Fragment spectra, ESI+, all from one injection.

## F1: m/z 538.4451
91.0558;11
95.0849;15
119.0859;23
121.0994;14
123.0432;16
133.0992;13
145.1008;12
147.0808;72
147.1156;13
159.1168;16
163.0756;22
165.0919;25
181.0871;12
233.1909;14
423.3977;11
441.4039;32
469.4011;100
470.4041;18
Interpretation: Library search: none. Candidate ion formulas, none certain: C32H60NO5+, score 0.69. If right, neutral C32H56O5, [M+NH4]+. Assuming C32H60NO5+: assigned ions: 441.4039 C31H53O+, 423.3977 C31H51+, 233.1909 C16H25O+, 181.0871 C10H13O3+, 165.0919 C10H13O2+, 163.0756 C10H11O2+, 159.1168 C12H15+, 147.1156 C11H15+, 147.0808 C10H11O+, 145.1008 C11H13+, 123.0432 C7H7O2+, 119.0859 C9H11+, 95.0849 C7H11+, 91.0558 C7H7+. It comes off at 14.7 min.

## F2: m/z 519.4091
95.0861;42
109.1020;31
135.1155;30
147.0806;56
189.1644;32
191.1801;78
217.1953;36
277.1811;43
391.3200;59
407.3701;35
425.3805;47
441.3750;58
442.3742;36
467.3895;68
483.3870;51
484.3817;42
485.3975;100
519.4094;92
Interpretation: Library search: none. No confident formula. Losses from the precursor: 2 H2O to 483.3870. By mass alone: 109.1020 C8H13+, 95.0861 C7H11+. It comes off at 14.7 min.

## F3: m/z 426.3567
79.0545;16 C6H7+
85.0282;19 C4H5O2+
85.1014;8 C6H13+
105.0327;15 C7H5O+
107.0844;25 C8H11+
109.1009;7 C8H13+
117.0696;25 C9H9+
119.0841;20 C9H11+
121.0617;7
123.0430;40 C7H7O2+
135.0801;100 C9H11O+
153.0898;11 C9H13O2+
163.0759;33 C10H11O2+
165.0890;18 C10H13O2+
181.0860;39 C10H13O3+
205.1920;12
375.3260;13
391.3170;7 C25H43O3+ (H2O + NH3 lost)
Interpretation: Best ion formula, uncertain: C25H48NO4+. Confidence 0.51. It comes off at 15.1 min.

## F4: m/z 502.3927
95.0847;5 C7H11+
121.1002;8
135.1171;8 C10H15+
149.1310;5
161.1335;7
191.1787;8 C14H23+
203.1786;6 C15H23+
207.2099;6 C15H27+
235.2050;5 C16H27O+
289.2537;6 C20H33O+
299.2381;5 C21H31O+
317.2469;100 C21H33O2+
318.2509;11
407.3677;21 C30H47+ (CH5NO4 lost)
425.3419;81 C29H45O2+ (C2H7NO2 lost)
426.3436;14
467.3802;6
485.3618;9 C31H49O4+ (NH3 lost)
Interpretation: Best ion formula, uncertain: C31H52NO4+. Another ion of the same compound would help confirm this. Confidence 0.56. It comes off at 15.2 min.

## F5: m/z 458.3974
95.0839;20 C7H11+
107.0834;11
137.1320;18 C10H17+
145.0984;10
147.0806;11 C10H11O+
149.1314;20
151.1096;16 C10H15O+
159.1176;12 C12H15+
161.1334;11
163.1474;13 C12H19+
189.1631;11 C14H21+
191.1764;19
203.1802;17 C15H23+
393.3534;44 C29H45+ (CH7NO2 lost)
411.3616;79 C29H47O+ (CH5NO lost)
423.3623;25 C30H47O+ (H2O + NH3 lost)
441.3704;100 C30H49O2+ (NH3 lost)
442.3817;23
Interpretation: Best ion formula, uncertain: C30H52NO2+. Confidence 0.79. It comes off at 15.0 min.

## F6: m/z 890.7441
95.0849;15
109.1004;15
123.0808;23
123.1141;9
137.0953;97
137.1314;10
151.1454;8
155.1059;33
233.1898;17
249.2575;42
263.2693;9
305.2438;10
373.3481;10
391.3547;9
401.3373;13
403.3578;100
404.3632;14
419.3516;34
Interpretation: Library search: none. No confident formula. It comes off at 15.2 min.

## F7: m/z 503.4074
95.0858;9 C7H11+
119.0868;10 C9H11+
123.0447;17 C7H7O2+
147.0801;100 C10H11O+
165.0903;10 C10H13O2+
167.1443;9 C11H19O+
191.1792;15 C14H23+
233.1922;12 C16H25O+
261.1860;18 C17H25O2+
425.3798;24 C30H49O+ (C2H6O3 lost)
427.3610;20 C29H47O2+ (C3H8O2 lost)
441.3741;18 C30H49O2+ (C2H6O2 lost)
467.3828;9 C32H51O2+ (2 H2O lost)
469.3798;30
469.4030;27
485.4000;17 C32H53O3+ (H2O lost)
487.3754;11 C31H51O4+ (CH4 lost)
503.4116;23 C32H55O4+ (precursor)
Interpretation: Best ion formula, uncertain: C32H55O4+. Confidence 0.64. It comes off at 14.7 min.

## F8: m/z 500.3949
110.0364;33
127.0735;40 C7H11O2+
179.0712;36 C10H11O3+
189.1642;49 C14H21+
191.1798;71 C14H23+
213.0756;68 C10H13O5+
251.2025;42 C16H27O2+
421.3389;50
422.3516;39 C22H48NO6+ (C6H6 lost)
423.3575;72
431.3513;62
440.3623;32
441.3694;34
465.3590;67 C28H49O5+ (H2O + NH3 lost)
481.3733;49
482.3782;46 C28H52NO5+ (H2O lost)
483.3814;70
500.3930;100 C28H54NO6+ (precursor)
Interpretation: The ion is C28H54NO6+. This scan alone may not settle the call. Confidence 0.90. It comes off at 14.7 min.

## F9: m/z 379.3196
85.1012;5 C6H13+
137.0590;13 C8H9O2+
151.1114;5 C10H15O+
155.0701;100 C8H11O3+
156.0744;5
165.0914;10 C10H13O2+
183.1016;93 C10H15O3+
184.1036;8
379.3202;14 C24H43O3+ (precursor)
Interpretation: Best ion formula, uncertain: C24H43O3+. Confidence 0.68. It comes off at 14.8 min.
Ranked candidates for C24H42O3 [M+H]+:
4-hexadecoxy-5-methylcyclohexa-1,3-diene-1-carboxylic acid, CCCCCCCCCCCCCCCCOC1=CC=C(C(=O)O)CC1C 0.17
other 0.83

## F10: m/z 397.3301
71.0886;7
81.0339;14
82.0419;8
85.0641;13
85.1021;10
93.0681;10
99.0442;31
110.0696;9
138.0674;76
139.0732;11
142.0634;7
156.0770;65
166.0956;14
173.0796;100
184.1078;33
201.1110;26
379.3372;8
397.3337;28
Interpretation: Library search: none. Candidate ion formulas, none certain: C24H45O4+, score 0.61. If right, neutral C24H44O4, [M+H]+. Assuming C24H45O4+: peaks explained: 201.1110 C10H17O4+, 173.0796 C8H13O4+, 99.0442 C5H7O2+, 93.0681 C7H9+, 85.1021 C6H13+, 85.0641 C5H9O+, 81.0339 C5H5O+. It comes off at 15.2 min.

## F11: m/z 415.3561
95.0851;14 C7H11+
109.1009;13 C8H13+
123.0802;7 C8H11O+
141.0895;5 C8H13O2+
163.1448;4
191.1775;11 C14H23+
197.1438;5
205.1952;22 C15H25+
209.1519;5 C13H21O2+
219.2092;6 C16H27+
289.2493;7 C20H33O+
319.2635;4 C21H35O2+ (C7H12 lost)
365.3223;12 C27H41+ (CH6O2 lost)
379.3307;5 C28H43+ (2 H2O lost)
383.3285;43 C27H43O+ (CH4O lost)
384.3272;8
397.3468;16 C28H45O+ (H2O lost)
415.3570;100 C28H47O2+ (precursor)
Interpretation: Best ion formula, uncertain: C28H47O2+. Confidence 0.81. It comes off at 14.7 min.

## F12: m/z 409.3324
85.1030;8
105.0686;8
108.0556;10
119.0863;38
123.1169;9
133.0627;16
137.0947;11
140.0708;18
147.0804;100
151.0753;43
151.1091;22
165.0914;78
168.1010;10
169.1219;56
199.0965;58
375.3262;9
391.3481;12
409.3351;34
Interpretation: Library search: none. No confident formula. It comes off at 15.2 min.

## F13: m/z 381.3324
83.0872;9 C6H11+
95.0840;7 C7H11+
97.1022;8 C7H13+
109.0994;6 C8H13+
111.1142;7
112.0773;7
113.0956;8 C7H13O+
123.1184;8 C9H15+
125.0943;15 C8H13O+
135.1144;6
137.1335;5 C10H17+
141.1263;9 C9H17O+
303.3047;23 C22H39+ (C2H6O3 lost)
321.3134;84 C22H41O+ (C2H4O2 lost)
322.3195;18
339.3249;37 C22H43O2+ (C2H2O lost)
340.3293;5
381.3331;100 C24H45O3+ (precursor)
Interpretation: C24H45O3+; most likely C24H44O3 as [M+H]+. No structure assigned. Confidence 0.80. It comes off at 14.6 min.

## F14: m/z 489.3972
109.1016;14 C8H13+
123.1158;14 C9H15+
147.1154;13 C11H15+
149.1308;8
163.1463;15 C12H19+
205.1583;13 C14H21O+
217.1958;11 C16H25+
245.2269;9 C18H29+
411.3615;22 C29H47O+ (C2H6O3 lost)
429.3725;21 C29H49O2+ (C2H4O2 lost)
435.3634;35 C31H47O+ (3 H2O lost)
436.3636;35
453.3708;100 C31H49O2+ (2 H2O lost)
454.3755;90
455.3813;17
471.3833;25 C31H51O3+ (H2O lost)
473.3152;14
489.3950;79 C31H53O4+ (precursor)
Interpretation: Best ion formula, uncertain: C31H53O4+. Confidence 0.63. It comes off at 14.6 min.

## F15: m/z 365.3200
93.0739;6
95.0865;6 C7H11+
105.0741;7
109.1003;8 C8H13+
121.1011;9
135.1174;11 C10H15+
147.1170;10 C11H15+
149.1319;11
159.1157;14 C12H15+
161.1287;15
163.1471;24 C12H19+
173.1338;9 C13H17+
175.1454;10
187.1461;14 C14H19+
189.1604;9
203.1814;16 C15H23+
213.1643;7 C16H21+
365.3189;100 C27H41+ (precursor)
Interpretation: Best ion formula, uncertain: C27H41+. Confidence 0.78. It comes off at 15.1 min.

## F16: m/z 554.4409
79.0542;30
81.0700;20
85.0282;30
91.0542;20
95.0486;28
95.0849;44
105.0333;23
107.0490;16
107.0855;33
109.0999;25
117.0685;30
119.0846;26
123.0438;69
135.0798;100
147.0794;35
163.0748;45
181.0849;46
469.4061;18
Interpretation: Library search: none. No confident formula. It comes off at 14.6 min.

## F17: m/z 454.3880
81.0692;10 C6H9+
95.0849;15 C7H11+
97.1013;9 C7H13+
109.0642;17 C7H9O+
109.1012;30 C8H13+
123.0790;6 C8H11O+
123.1159;16 C9H15+
127.0746;11 C7H11O2+
137.0953;100 C9H13O+
137.1309;9 C10H17+
138.0986;6
149.1340;6
151.1109;8 C10H15O+
151.1508;6
155.1064;73 C9H15O2+
249.2579;22 C18H33+
403.3559;30
404.3496;7 C26H46NO2+ (CH6O2 lost)
Interpretation: C27H52NO4+; most likely C27H48O4 as [M+NH4]+. No structure assigned. Confidence 0.80. It comes off at 15.1 min.

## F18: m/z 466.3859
81.0704;23 C6H9+
93.0695;59 C7H9+
95.0856;44 C7H11+
109.0998;32 C8H13+
121.0641;72 C8H9O+
121.1008;41
123.0811;42 C8H11O+
123.1159;29 C9H15+
139.0769;34 C8H11O2+
149.0962;66 C10H13O+
151.1111;73 C10H15O+
167.1065;25 C10H15O2+
169.1207;24 C10H17O2+
203.1776;23 C15H23+
311.2935;23 C20H39O2+
405.3500;24
415.3575;100
431.3513;26 C28H47O3+ (H2O + NH3 lost)
Interpretation: C28H52NO4+; most likely C28H48O4 as [M+NH4]+. No structure assigned. Confidence 0.73. It comes off at 15.0 min.

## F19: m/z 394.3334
107.0500;4 C7H7O+
121.0633;5 C8H9O+
135.0799;50 C9H11O+
149.0600;12 C9H9O2+
163.0751;100 C10H11O2+
164.0772;8
181.0860;6 C10H13O3+
Interpretation: Best ion formula, uncertain: C24H44NO3+. Confidence 0.71. It comes off at 15.1 min.

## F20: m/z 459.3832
109.1007;8 C8H13+
123.1155;6 C9H15+
147.0805;12 C10H11O+
151.1111;51 C10H15O+
167.1054;8 C10H15O2+
191.1799;7 C14H23+
203.1787;7 C15H23+
217.1932;7 C16H25+
221.1927;9
249.1870;9 C16H25O2+
423.3599;16 C30H47O+ (2 H2O lost)
424.3620;14
425.3800;10
431.3928;7
441.3716;41 C30H49O2+ (H2O lost)
442.3801;15
443.3621;14
459.3860;100 C30H51O3+ (precursor)
Interpretation: C30H51O3+; most likely C30H50O3 as [M+H]+. No structure assigned. Confidence 0.83. It comes off at 14.8 min.

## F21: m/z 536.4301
88.0743;4
91.0536;6 C7H7+
95.0491;9 C6H7O+
107.0484;7 C7H7O+
119.0853;13 C9H11+
123.0431;16 C7H7O2+
135.0795;18 C9H11O+
147.0799;100 C10H11O+
148.0848;6
163.0753;60 C10H11O2+
181.0855;5 C10H13O3+
305.3205;5 C22H41+
485.3967;22
486.4021;4
Interpretation: C32H58NO5+; most likely C32H54O5 as [M+NH4]+. No structure assigned. This scan alone may not settle the call. Confidence 0.79. It comes off at 15.2 min.

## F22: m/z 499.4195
83.0857;30 C6H11+
97.1010;41 C7H13+
123.1194;28
153.0895;35 C9H13O2+
161.1351;27
177.1636;34 C13H21+
189.1635;54 C14H21+
201.1663;41
203.1779;27 C15H23+
217.1956;30 C16H25+
423.3604;78 C30H47O+ (C2H8N2O lost)
429.3718;27 C29H49O2+ (C3H6N2 lost)
430.3741;36
447.3734;35 C31H47N2+ (CH8O2 lost)
463.4163;64
464.4221;40
465.4193;30
499.4234;100 C32H55N2O2+ (precursor)
Interpretation: Best ion formula, uncertain: C32H55N2O2+. Another ion of the same compound would help confirm this. Confidence 0.68. It comes off at 15.1 min.

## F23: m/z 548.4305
109.1004;13 C8H13+
161.1299;8
163.1478;7 C12H19+
175.1490;10 C13H19+
177.1614;8 C13H21+
187.1478;12 C14H19+
189.1642;7 C14H21+
201.1632;10 C15H21+
203.1808;10 C15H23+
219.2116;11 C16H27+
325.2906;9 C24H37+
407.3681;100 C30H47+
408.3721;17
467.3857;75 C32H51O2+ (CH7NO3 lost)
467.4365;8
468.3794;14 C31H50NO2+ (C2H8O3 lost)
471.3755;8
483.3791;31 C32H51O3+ (CH7NO2 lost)
Interpretation: Best ion formula, uncertain: C33H58NO5+. Confidence 0.66. It comes off at 15.1 min.

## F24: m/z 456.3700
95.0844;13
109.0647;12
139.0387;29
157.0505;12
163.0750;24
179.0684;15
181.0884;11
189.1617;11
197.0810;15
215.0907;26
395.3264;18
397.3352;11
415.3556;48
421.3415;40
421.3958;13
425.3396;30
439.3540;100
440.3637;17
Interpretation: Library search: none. No confident formula. It comes off at 14.8 min.

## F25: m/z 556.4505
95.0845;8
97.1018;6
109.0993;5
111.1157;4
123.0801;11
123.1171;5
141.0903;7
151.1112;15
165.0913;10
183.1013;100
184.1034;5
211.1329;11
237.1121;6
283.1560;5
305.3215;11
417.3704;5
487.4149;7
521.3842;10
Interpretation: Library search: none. No confident formula. By mass alone: 123.1171 C9H15+, 97.1018 C7H13+. It comes off at 14.9 min.

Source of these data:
Organism or sample type: Euphorbia milii
MS platform: Maxis II q-TOF
Study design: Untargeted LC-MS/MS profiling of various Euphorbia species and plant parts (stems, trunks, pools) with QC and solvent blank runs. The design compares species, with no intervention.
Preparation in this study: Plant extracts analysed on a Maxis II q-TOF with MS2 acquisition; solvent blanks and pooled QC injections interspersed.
Data set: Various plant parts
Tags: Euphorbia, LC-MS
